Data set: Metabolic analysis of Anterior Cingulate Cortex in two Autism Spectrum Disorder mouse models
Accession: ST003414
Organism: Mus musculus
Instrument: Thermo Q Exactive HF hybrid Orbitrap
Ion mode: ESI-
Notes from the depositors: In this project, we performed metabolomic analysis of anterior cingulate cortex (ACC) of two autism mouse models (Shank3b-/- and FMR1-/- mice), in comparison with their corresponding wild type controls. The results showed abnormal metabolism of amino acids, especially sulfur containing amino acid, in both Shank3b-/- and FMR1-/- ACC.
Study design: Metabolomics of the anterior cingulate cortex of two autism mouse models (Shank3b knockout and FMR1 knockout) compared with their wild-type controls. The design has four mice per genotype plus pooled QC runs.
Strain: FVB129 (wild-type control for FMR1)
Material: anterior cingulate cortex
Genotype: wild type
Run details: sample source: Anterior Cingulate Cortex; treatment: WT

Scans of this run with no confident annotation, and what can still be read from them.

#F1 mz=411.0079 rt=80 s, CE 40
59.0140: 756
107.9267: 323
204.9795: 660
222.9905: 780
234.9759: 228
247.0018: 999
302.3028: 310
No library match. No confident formula. Precursor loses C6H8O6 to 234.9759.

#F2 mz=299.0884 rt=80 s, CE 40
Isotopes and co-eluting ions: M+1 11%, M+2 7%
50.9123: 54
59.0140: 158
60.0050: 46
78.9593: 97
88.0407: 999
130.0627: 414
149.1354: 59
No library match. No confident formula.

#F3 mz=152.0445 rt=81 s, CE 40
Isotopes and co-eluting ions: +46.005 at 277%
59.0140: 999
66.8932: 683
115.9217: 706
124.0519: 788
Ion formula probably C4H7N3NaO2-. Another ion of the same compound would help confirm this.

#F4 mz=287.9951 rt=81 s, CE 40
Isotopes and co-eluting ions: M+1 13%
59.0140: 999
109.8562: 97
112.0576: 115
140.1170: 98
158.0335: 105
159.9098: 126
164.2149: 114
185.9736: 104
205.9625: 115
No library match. Ranked ion formulas (unconfirmed): C8H8N3O5P2- 0.13.

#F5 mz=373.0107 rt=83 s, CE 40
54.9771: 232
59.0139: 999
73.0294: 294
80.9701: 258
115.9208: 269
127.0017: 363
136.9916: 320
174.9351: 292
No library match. No confident formula. The spectrum may be mixed.

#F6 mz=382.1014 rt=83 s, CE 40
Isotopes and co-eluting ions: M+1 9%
62.0004: 140
134.0475: 999 [C5H4N5-]
140.0462: 127 [C5H6N3O2-]
161.9211: 147
206.0689: 304 [C8H8N5O2-]
382.1007: 280 [precursor]
Tentatively S-N6-succinyladenosine, O=C(O)CC(Nc1ncnc2c1ncn2C1OC(CO)C(O)C1O)C(=O)O or a related isomer (C14H17N5O8, [M-H]-).
Ranked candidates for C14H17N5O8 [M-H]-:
  S-N6-succinyladenosine, O=C(O)CC(Nc1ncnc2c1ncn2C1OC(CO)C(O)C1O)C(=O)O: 35%
  something else: 65%

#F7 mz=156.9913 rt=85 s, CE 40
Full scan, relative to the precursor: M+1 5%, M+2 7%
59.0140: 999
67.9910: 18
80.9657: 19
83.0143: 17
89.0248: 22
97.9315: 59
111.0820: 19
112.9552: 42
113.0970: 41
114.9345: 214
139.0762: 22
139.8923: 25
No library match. No confident formula. Precursor loses H3PO4 to 59.0140.

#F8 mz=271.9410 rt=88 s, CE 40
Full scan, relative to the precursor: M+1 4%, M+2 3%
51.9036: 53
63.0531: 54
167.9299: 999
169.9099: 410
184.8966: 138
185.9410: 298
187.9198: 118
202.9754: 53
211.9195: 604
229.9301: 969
Reads as inorganic or metal-containing ion.

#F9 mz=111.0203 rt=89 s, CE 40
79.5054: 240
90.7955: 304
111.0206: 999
Composition C4H3N2O2-; not identified further. This scan alone may not settle the call.

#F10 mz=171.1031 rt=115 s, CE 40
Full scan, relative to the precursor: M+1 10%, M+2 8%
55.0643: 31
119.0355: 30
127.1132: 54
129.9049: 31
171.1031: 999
Composition C9H15O3-; not identified further.

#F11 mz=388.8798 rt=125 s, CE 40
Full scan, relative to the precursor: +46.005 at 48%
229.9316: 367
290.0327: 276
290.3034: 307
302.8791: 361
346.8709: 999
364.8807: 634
Reads as inorganic or metal-containing ion.

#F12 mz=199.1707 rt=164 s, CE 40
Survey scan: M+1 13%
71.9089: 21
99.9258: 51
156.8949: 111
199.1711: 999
Ion formula probably C12H23O2-. This scan alone may not settle the call.

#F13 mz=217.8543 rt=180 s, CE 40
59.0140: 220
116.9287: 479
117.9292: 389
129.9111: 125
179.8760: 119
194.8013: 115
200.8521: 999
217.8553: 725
Reads as inorganic or metal-containing ion.

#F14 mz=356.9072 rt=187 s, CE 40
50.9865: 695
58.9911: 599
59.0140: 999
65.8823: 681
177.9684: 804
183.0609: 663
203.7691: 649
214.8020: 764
Reads as inorganic or metal-containing ion.

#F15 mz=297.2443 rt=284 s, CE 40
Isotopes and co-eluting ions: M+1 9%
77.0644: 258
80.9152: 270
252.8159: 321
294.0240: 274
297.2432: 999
Ion formula probably C18H33O3-. Some main peaks are unassigned, so the spectrum may be mixed.

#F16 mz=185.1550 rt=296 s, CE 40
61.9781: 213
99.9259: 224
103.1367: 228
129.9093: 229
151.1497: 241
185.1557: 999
Ion formula probably C11H21O2-. The spectrum may be mixed.

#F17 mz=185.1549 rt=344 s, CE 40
59.0138: 333 [C2H3O2-]
99.9258: 381
141.0923: 197 [C8H13O2-]
185.1557: 999 [precursor]
Ion formula probably C11H21O2-. The spectrum may be mixed.

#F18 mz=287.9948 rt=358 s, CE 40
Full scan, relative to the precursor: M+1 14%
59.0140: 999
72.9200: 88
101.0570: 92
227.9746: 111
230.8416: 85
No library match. No confident formula. Precursor loses C2H4O2 to 227.9746.

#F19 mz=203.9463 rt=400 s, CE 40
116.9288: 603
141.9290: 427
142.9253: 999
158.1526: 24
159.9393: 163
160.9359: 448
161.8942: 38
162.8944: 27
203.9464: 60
Reads as inorganic or metal-containing ion.

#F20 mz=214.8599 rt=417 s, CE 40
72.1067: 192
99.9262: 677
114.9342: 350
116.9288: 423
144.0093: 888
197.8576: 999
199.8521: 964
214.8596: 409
Reads as inorganic or metal-containing ion. The spectrum may be mixed.

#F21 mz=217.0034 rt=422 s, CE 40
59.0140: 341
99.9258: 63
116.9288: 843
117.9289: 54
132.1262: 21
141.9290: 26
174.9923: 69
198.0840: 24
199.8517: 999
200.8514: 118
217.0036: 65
Reads as inorganic or metal-containing ion. The spectrum may be mixed.

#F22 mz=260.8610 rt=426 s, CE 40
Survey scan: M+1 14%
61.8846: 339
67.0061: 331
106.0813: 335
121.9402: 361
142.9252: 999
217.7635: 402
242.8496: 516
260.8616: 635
Reads as inorganic or metal-containing ion.

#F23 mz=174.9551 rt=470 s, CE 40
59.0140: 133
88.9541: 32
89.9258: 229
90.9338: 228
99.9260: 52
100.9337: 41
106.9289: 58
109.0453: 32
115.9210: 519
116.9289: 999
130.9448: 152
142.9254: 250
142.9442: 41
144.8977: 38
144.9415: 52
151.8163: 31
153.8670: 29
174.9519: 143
Reads as inorganic or metal-containing ion. The spectrum may be mixed.

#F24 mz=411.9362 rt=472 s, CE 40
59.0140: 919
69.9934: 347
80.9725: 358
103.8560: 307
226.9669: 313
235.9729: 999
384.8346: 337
Reads as inorganic or metal-containing ion.

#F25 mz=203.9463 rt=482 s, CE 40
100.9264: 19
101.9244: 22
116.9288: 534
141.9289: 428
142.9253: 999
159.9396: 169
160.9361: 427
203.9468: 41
Reads as inorganic or metal-containing ion.
